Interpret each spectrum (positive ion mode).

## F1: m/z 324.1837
> 156.0326 (100) [C3H10NO4S+]
> 264.1627 (94) [C12H26NO3S+ (C2H4O2 lost)]
> 138.0220 (34) [C3H8NO3S+]
> 324.1835 (18) [C14H30NO5S+ precursor]
> 95.0856 (14) [C7H11+]
> 131.1068 (10) [C7H15O2+]
> 126.0219 (10) [C2H8NO3S+]
> 108.0114 (5) [C2H6NO2S+]
> 81.0701 (5) [C6H9+]
> 306.1730 (4) [C14H28NO4S+ (H2O lost)]
> 159.0654 (4)
> 307.1533 (3)
> 89.0597 (3)
> 289.1433 (3)
> 133.0860 (2)
> 83.0857 (2)
> 109.1015 (2)
> 125.0962 (2)
Ion formula probably C14H30NO5S+. It comes off at 435 s.

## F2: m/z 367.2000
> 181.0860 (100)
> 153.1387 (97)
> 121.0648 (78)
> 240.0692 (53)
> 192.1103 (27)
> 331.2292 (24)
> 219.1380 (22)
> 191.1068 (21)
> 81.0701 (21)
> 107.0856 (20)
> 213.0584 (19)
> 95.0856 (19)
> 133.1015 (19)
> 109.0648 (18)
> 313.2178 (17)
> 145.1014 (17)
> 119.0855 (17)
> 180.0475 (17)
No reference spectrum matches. No formula scored well. Low-mass fragments fit 153.1387 C9H17N2+, 145.1014 C11H13+, 133.1015 C10H13+, 121.0648 C8H9O+, 119.0855 C9H11+, 109.0648 C7H9O+, 107.0856 C8H11+, 95.0856 C7H11+, 81.0701 C6H9+. It comes off at 460 s.

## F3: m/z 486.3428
> 433.2950 (100) [C26H41O5+ (2 H2O + NH3 lost)]
> 415.2848 (49) [C26H39O4+ (H9NO3 lost)]
> 397.2742 (19) [C26H37O3+ (H11NO4 lost)]
> 379.2636 (17)
> 143.1068 (15) [C8H15O2+]
> 89.0598 (12)
> 117.0547 (11) [C5H9O3+]
> 133.0862 (10)
> 95.0856 (9) [C7H11+]
> 99.0441 (9) [C5H7O2+]
> 127.0754 (8) [C7H11O2+]
> 117.0911 (8) [C6H13O2+]
> 111.0804 (7) [C7H11O+]
> 83.0856 (6) [C6H11+]
> 113.0961 (5) [C7H13O+]
> 137.0600 (5) [C8H9O2+]
> 155.1068 (5) [C9H15O2+]
> 81.0699 (5) [C6H9+]
Ion C26H48NO7+, likely [M+NH4]+ of C26H44O7; structure open. It comes off at 429 s.
Chance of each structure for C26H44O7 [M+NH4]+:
  CC(CCC(=O)O)C1CCC2C3C(O)CC4CC(O)CC(C(O)CO)C4(C)C3CC(O)C12C, p=0.10
  CC(CCC(O)C(O)C(=O)O)C1CCC2C3C(O)CC4CC(O)CCC4(C)C3CC(O)C12C (in silico), p=0.03
  other, p=0.87

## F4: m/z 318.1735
> 88.0394 (100) [C3H6NO2+]
> 95.0856 (90) [C7H11+]
> 197.1536 (57) [C12H21O2+]
> 81.0701 (42) [C6H9+]
> 151.1482 (29) [C11H19+]
> 109.1013 (28) [C8H13+]
> 318.1715 (16) [C15H28NO4S+ precursor]
> 179.1430 (16) [C12H19O+]
> 272.1677 (14) [C14H26NO2S+ (CH2O2 lost)]
> 161.1326 (12) [C12H17+]
> 122.0270 (12) [C3H8NO2S+]
> 300.1625 (10) [C15H26NO3S+ (H2O lost)]
> 137.1324 (8) [C10H17+]
> 251.1279 (8)
> 196.1696 (8) [C12H22NO+]
> 284.9420 (8)
> 107.0857 (7) [C8H11+]
> 83.0856 (7) [C6H11+]
Ion C15H28NO4S+, likely [M+H]+ of C15H27NO4S; structure open. It comes off at 443 s.

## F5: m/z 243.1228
> 113.0597 (100) [C6H9O2+]
> 165.1639 (14)
> 189.1638 (9)
> 95.0855 (9) [C7H11+]
> 109.1012 (8) [C8H13+]
> 207.1745 (8)
> 147.1169 (4) [C11H15+ (CH4O5 lost)]
> 81.0700 (4)
> 83.0857 (3)
> 97.1012 (3)
> 123.1169 (3)
> 226.2167 (3)
> 133.1012 (3)
> 119.0856 (2)
> 165.1275 (2)
> 149.1326 (2)
> 193.1224 (2)
> 107.0856 (2)
Ion formula probably C12H19O5+. It comes off at 496 s.

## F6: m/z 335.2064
> 317.1747 (100)
> 173.0811 (88) [C8H13O4+]
> 299.1640 (60)
> 271.1690 (53)
> 107.0856 (51) [C8H11+]
> 81.0700 (50) [C6H9+]
> 119.0856 (48) [C9H11+]
> 243.1391 (47)
> 257.1534 (45)
> 145.1010 (45) [C11H13+]
> 159.1171 (44) [C12H15+]
> 289.1796 (44)
> 121.1012 (43) [C9H13+]
> 133.1014 (42) [C10H13+]
> 183.1173 (40) [C14H15+]
> 187.1118 (40) [C13H15O+]
> 155.0704 (39) [C8H11O3+]
> 93.0699 (39) [C7H9+]
Ion formula probably C16H31O7+. Another ion of the same compound would help confirm this. It comes off at 454 s.

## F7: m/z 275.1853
> 115.0755 (100) [C6H11O2+]
> 111.0441 (82) [C6H7O2+]
> 129.0547 (75) [C6H9O3+]
> 215.0703 (64)
> 243.0654 (62)
> 147.0654 (57) [C6H11O4+]
> 111.1170 (53) [C8H15+]
> 187.0752 (52)
> 101.0598 (34) [C5H9O2+]
> 159.0806 (32) [C11H11O+]
> 257.1543 (32)
> 161.0810 (32) [C7H13O4+]
> 215.1426 (30)
> 215.1053 (30)
> 257.1165 (28)
> 232.0732 (28)
> 95.0857 (28) [C7H11+]
> 119.0857 (27) [C9H11+]
Ion formula probably C14H27O5+. It comes off at 423 s.
Chance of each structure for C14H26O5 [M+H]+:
  Mono(2-ethyl-5-hydroxyhexyl) adipate, CCC(CCC(C)O)COC(=O)CCCCC(=O)O, p=0.08
  6-(1-hexoxyethoxy)-6-oxohexanoic acid, CCCCCCOC(C)OC(=O)CCCCC(=O)O, p=0.04
  other, p=0.88

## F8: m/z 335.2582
> 317.1750 (100)
> 95.0856 (88) [C7H11+]
> 317.2453 (84)
> 107.0856 (75) [C8H11+]
> 119.0856 (74) [C9H11+]
> 109.1012 (74) [C8H13+]
> 81.0701 (72) [C6H9+]
> 299.1641 (63)
> 121.1013 (63) [C9H13+]
> 145.1012 (63) [C11H13+]
> 271.1694 (62)
> 93.0699 (57) [C7H9+]
> 159.1171 (56) [C12H15+]
> 257.1540 (55)
> 133.1012 (55) [C10H13+]
> 147.1172 (53) [C11H15+]
> 105.0699 (53) [C8H9+]
> 173.1322 (51) [C13H17+]
Ion formula probably C21H35O3+. It comes off at 448 s.

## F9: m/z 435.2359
> 435.2359 (100) [C22H36NaO7+ precursor]
> 399.1765 (19)
> 121.1014 (11) [C9H13+]
> 93.0700 (11) [C7H9+]
> 95.0857 (10) [C7H11+]
> 81.0704 (10) [C6H9+]
> 119.0854 (10) [C9H11+]
> 135.0802 (9) [C9H11O+]
> 133.1012 (9) [C10H13+]
> 403.2110 (8)
> 109.1012 (8) [C8H13+]
> 157.1013 (8) [C12H13+]
> 111.0441 (8) [C6H7O2+]
> 107.0856 (8) [C8H11+]
> 145.1017 (8) [C11H13+]
> 109.0648 (8) [C7H9O+]
> 91.0542 (8) [C7H7+]
> 222.1579 (7)
Ion formula probably C22H36NaO7+. It comes off at 539 s.

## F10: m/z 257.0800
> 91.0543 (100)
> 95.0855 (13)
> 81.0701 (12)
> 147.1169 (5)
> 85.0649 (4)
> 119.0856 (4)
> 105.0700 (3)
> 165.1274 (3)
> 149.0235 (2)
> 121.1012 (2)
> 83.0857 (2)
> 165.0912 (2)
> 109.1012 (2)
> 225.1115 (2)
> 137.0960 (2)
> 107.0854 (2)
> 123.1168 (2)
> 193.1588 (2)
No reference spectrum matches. Candidate ion formulas, none certain: C10H14ClN4O2+ (79% of fragment height); C9H14N4O3P+ (76% of fragment height). Low-mass fragments fit 95.0855 C7H11+, 91.0543 C7H7+, 81.0701 C6H9+. Often a marker: 91.0543 (benzyl or tropylium); isomers are possible. It comes off at 498 s.

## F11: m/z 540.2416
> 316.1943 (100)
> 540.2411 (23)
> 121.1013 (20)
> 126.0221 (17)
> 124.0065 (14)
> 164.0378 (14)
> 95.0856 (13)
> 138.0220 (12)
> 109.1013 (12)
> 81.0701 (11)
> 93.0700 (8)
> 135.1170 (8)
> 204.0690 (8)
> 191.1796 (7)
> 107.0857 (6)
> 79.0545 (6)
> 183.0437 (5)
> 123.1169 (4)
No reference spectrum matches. Candidate ion formulas, none certain: C30H38NO6S+ (100% of fragment height). The first would be C30H37NO6S as [M+H]+. Assuming C30H38NO6S+: main product ions: 316.1943 C16H30NO3S+, 204.0690 C8H14NO3S+, 191.1796 C14H23+, 183.0437 C12H7O2+, 164.0378 C5H10NO3S+, 138.0220 C3H8NO3S+, 135.1170 C10H15+, 126.0221 C2H8NO3S+, 124.0065 C2H6NO3S+, 123.1169 C9H15+, 121.1013 C9H13+, 109.1013 C8H13+, 107.0857 C8H11+, 95.0856 C7H11+, 93.0700 C7H9+, 81.0701 C6H9+, 79.0545 C6H7+. It comes off at 447 s.

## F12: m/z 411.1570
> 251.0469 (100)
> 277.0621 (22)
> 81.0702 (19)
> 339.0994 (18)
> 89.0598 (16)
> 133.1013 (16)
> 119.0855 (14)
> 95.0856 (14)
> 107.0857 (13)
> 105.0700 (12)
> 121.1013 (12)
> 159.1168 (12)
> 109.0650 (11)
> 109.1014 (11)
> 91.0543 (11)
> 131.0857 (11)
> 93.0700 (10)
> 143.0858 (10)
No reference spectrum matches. Candidate ion formulas, none certain: C20H28O7P+ (100% of fragment height); C25H24NaO4+ (100% of fragment height); C21H28ClO6+ (100% of fragment height). The first would be C20H27O7P as [M+H]+. Assuming C20H28O7P+: fragment formulas: 339.0994 C16H20O6P+, 277.0621 C14H14O4P+, 251.0469 C12H12O4P+, 159.1168 C12H15+, 143.0858 C11H11+, 133.1013 C10H13+, 131.0857 C10H11+, 121.1013 C9H13+, 119.0855 C9H11+, 109.1014 C8H13+, 109.0650 C7H9O+, 107.0857 C8H11+, 105.0700 C8H9+, 95.0856 C7H11+, 93.0700 C7H9+, 91.0543 C7H7+, 89.0598 C4H9O2+, 81.0702 C6H9+. It comes off at 520 s.

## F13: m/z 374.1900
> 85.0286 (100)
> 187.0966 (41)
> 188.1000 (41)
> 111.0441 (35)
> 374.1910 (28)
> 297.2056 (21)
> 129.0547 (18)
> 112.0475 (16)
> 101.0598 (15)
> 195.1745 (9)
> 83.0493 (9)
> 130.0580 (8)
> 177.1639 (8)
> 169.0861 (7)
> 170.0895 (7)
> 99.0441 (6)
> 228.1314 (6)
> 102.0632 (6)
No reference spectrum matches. No formula scored well. Low-mass fragments fit 169.0861 C9H13O3+, 129.0547 C6H9O3+, 111.0441 C6H7O2+, 101.0598 C5H9O2+, 99.0441 C5H7O2+, 85.0286 C4H5O2+, 83.0493 C5H7O+. It comes off at 408 s.

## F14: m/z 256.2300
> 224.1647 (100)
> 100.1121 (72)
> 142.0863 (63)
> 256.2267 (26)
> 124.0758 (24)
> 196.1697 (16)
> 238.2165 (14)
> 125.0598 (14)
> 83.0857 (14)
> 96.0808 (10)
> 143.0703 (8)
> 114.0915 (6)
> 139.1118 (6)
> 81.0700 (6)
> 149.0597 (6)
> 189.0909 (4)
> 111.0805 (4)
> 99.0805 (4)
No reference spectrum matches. No formula scored well. It comes off at 460 s.

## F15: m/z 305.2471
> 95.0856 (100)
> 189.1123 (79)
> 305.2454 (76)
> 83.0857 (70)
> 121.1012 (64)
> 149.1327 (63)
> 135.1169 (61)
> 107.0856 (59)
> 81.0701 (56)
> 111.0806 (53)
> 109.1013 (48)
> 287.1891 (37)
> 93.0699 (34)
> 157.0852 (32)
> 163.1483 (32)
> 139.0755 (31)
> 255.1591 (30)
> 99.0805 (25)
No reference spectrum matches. No formula scored well. Low-mass fragments fit 163.1483 C12H19+, 149.1327 C11H17+, 139.0755 C8H11O2+, 135.1169 C10H15+, 121.1012 C9H13+, 111.0806 C7H11O+, 109.1013 C8H13+, 107.0856 C8H11+, 99.0805 C6H11O+, 95.0856 C7H11+, 93.0699 C7H9+, 83.0857 C6H11+, 81.0701 C6H9+. It comes off at 434 s.

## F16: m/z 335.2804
> 335.2803 (100) [C19H35N4O+ precursor]
> 317.1753 (29)
> 276.2321 (24) [C18H30NO+ (CH5N3 lost)]
> 114.1025 (23) [C5H12N3+]
> 107.0855 (23) [C8H11+]
> 121.1011 (23) [C9H13+]
> 95.0856 (22) [C7H11+]
> 119.0856 (21) [C9H11+]
> 145.1014 (20) [C11H13+]
> 93.0699 (20) [C7H9+]
> 317.2119 (20)
> 257.1540 (20)
> 109.1011 (18) [C8H13+]
> 289.1797 (18)
> 271.1696 (17)
> 105.0700 (17) [C8H9+]
> 81.0701 (16) [C6H9+]
> 133.1013 (16) [C10H13+]
Ion formula probably C19H35N4O+. It comes off at 494 s.

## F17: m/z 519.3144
> 519.3157 (100) [C24H48NaO10+ precursor]
> 291.1955 (12)
> 103.0391 (10) [C4H7O3+]
> 109.0650 (7) [C7H9O+]
> 123.0805 (5) [C8H11O+]
> 149.0965 (5) [C10H13O+]
> 305.2129 (5)
> 119.0857 (5) [C9H11+]
> 87.0442 (5) [C4H7O2+]
> 147.0806 (5) [C10H11O+]
> 107.0856 (4) [C8H11+]
> 81.0701 (4) [C6H9+]
> 219.1390 (4) [C14H19O2+]
> 93.0701 (4) [C7H9+]
> 105.0699 (4) [C8H9+]
> 273.1858 (4) [C18H25O2+]
> 89.0598 (4) [C4H9O2+]
> 95.0857 (4) [C7H11+]
Ion C24H48NaO10+, likely [M+Na]+ of C24H48O10; structure open. Class: Fatty Acyls. Another ion of the same compound would help confirm this. It comes off at 540 s.

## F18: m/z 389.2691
> 99.0442 (100) [C5H7O2+]
> 242.9781 (90)
> 371.1884 (73)
> 93.0697 (66) [C7H9+]
> 81.0699 (64) [C6H9+]
> 157.1014 (64) [C12H13+]
> 135.0807 (61) [C9H11O+]
> 107.0857 (58) [C8H11+]
> 371.2580 (57) [C24H35O3+ (H2O lost)]
> 269.1538 (56)
> 89.0597 (55)
> 145.1012 (55) [C11H13+]
> 95.0855 (53) [C7H11+]
> 147.0807 (49) [C10H11O+]
> 123.0807 (49) [C8H11O+]
> 119.0858 (45) [C9H11+]
> 343.1909 (44)
> 109.0648 (43) [C7H9O+]
Ion C24H37O4+, likely [M+H]+ of C24H36O4; structure open. It comes off at 421 s.

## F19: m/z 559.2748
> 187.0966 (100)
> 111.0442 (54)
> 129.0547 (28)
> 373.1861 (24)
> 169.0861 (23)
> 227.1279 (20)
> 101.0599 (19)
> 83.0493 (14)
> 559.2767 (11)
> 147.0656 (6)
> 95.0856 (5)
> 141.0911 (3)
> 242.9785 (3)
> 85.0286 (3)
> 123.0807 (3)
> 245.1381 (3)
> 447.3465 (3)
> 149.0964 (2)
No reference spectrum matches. Candidate ion formulas, none certain: C27H43O12+ (91% of fragment height). Assuming C27H43O12+: fragments: 373.1861 C18H29O8+, 227.1279 C12H19O4+, 187.0966 C9H15O4+, 169.0861 C9H13O3+, 147.0656 C6H11O4+, 129.0547 C6H9O3+, 111.0442 C6H7O2+, 101.0599 C5H9O2+, 95.0856 C7H11+, 83.0493 C5H7O+. It comes off at 518 s.

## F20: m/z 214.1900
> 182.1653 (100) [C10H20N3+ (CH4O lost)]
> 140.1434 (32) [C9H18N+ (C2H6N2O lost)]
> 214.1914 (20) [C11H24N3O+ precursor]
> 81.0701 (6) [C6H9+]
> 165.1388 (4)
> 141.0006 (3)
> 95.0604 (2)
> 158.0271 (2)
> 98.0713 (2)
> 154.1594 (1)
> 165.0075 (1)
> 186.0914 (1)
> 93.0573 (1)
> 95.0494 (1)
> 95.0854 (1)
> 197.1653 (1)
> 97.1010 (1)
Ion C11H24N3O+, likely [M+H]+ of C11H23N3O; structure open. It comes off at 414 s.

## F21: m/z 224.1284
> 156.1021 (100) [C8H14NO2+ (C4H4O lost)]
> 183.0209 (26)
> 140.1434 (22) [C9H18N+ (C3O3 lost)]
> 224.1247 (21)
> 165.0105 (16)
> 147.0811 (12) [C10H11O+ (C2H7NO2 lost)]
> 155.9750 (10)
> 97.0283 (10) [C5H5O2+]
> 200.9729 (10)
> 183.1497 (9)
> 89.0597 (9)
> 81.0700 (9) [C6H9+]
> 182.1182 (9) [C10H16NO2+ (C2H2O lost)]
> 159.9694 (7)
> 126.0547 (7) [C6H8NO2+ (C6H10O lost)]
> 164.1176 (7)
> 141.9590 (7)
> 150.0635 (6)
Ion formula probably C12H18NO3+. It comes off at 466 s.

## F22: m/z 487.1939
> 487.1930 (100) [C21H36KO10+ precursor]
> 101.0599 (17) [C5H9O2+]
> 99.0441 (16) [C5H7O2+]
> 89.0599 (13) [C4H9O2+]
> 133.0862 (10) [C6H13O3+]
> 117.0544 (6) [C5H9O3+]
> 81.0699 (6) [C6H9+]
> 107.0854 (5) [C8H11+]
> 123.0804 (5) [C8H11O+]
> 447.3474 (5)
> 145.1012 (4) [C11H13+]
> 119.0854 (4) [C9H11+]
> 429.1422 (4)
> 133.1011 (4) [C10H13+]
> 95.0855 (4) [C7H11+]
> 135.0803 (4) [C9H11O+]
> 121.1009 (4) [C9H13+]
> 100.0473 (4)
Ion formula probably C21H36KO10+. Another ion of the same compound would help confirm this. It comes off at 437 s.

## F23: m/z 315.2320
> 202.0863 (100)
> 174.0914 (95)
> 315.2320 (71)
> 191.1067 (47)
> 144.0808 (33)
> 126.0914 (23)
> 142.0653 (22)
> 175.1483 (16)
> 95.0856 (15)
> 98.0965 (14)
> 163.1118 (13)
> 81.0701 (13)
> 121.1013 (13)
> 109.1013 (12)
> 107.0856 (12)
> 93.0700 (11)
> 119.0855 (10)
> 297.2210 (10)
Ion formula probably C21H31O2+. Some main peaks are unassigned, so the spectrum may be mixed. It comes off at 500 s.

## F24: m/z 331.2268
> 271.1541 (100)
> 169.0862 (56) [C9H13O3+]
> 253.1431 (24)
> 111.0806 (20) [C7H11O+]
> 219.1384 (20) [C14H19O2+]
> 303.1700 (17)
> 193.1225 (17) [C12H17O2+]
> 331.2286 (16) [C21H31O3+ precursor]
> 95.0856 (16) [C7H11+]
> 81.0701 (15) [C6H9+]
> 313.2159 (12) [C21H29O2+ (H2O lost)]
> 107.0856 (12) [C8H11+]
> 211.1331 (11) [C12H19O3+]
> 109.1014 (10) [C8H13+]
> 165.1277 (10) [C11H17O+]
> 119.0855 (10) [C9H11+]
> 105.0700 (10) [C8H9+]
> 165.0480 (10)
Ion formula probably C21H31O3+. It comes off at 413 s.
Chance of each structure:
  Bezisterim, C#CC1(O)CCC2C3C(O)C=C4CC(O)CCC4(C)C3CCC21C as [M+H]+, p=0.19
  Alfadolone, CC12CC(=O)C3C(CCC4CC(O)CCC43C)C1CCC2C(=O)CO as [M+H-H2O]+, p=0.03
  other, p=0.78

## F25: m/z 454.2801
> 299.1636 (100)
> 377.1966 (85) [C21H29O6+ (C3H11NO lost)]
> 359.1858 (68) [C21H27O5+ (C3H13NO2 lost)]
> 117.0547 (52) [C5H9O3+]
> 419.2115 (51)
> 341.1753 (50) [C21H25O4+]
> 317.1749 (49)
> 95.0855 (49) [C7H11+]
> 291.1963 (42) [C18H27O3+]
> 81.0702 (39) [C6H9+]
> 107.0857 (38) [C8H11+]
> 405.1965 (33)
> 109.1014 (32) [C8H13+]
> 93.0702 (32) [C7H9+]
> 387.1818 (31)
> 133.1012 (30) [C10H13+]
> 89.0597 (28)
> 121.1012 (28) [C9H13+]
Ion formula probably C24H40NO7+. It comes off at 473 s.

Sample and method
Source given for the study: environmental samples
Acquired on: Q Exactive
Material: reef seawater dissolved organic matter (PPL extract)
Setting: coral reef, Moorea
Extract: solid-phase extraction (PPL)
Project: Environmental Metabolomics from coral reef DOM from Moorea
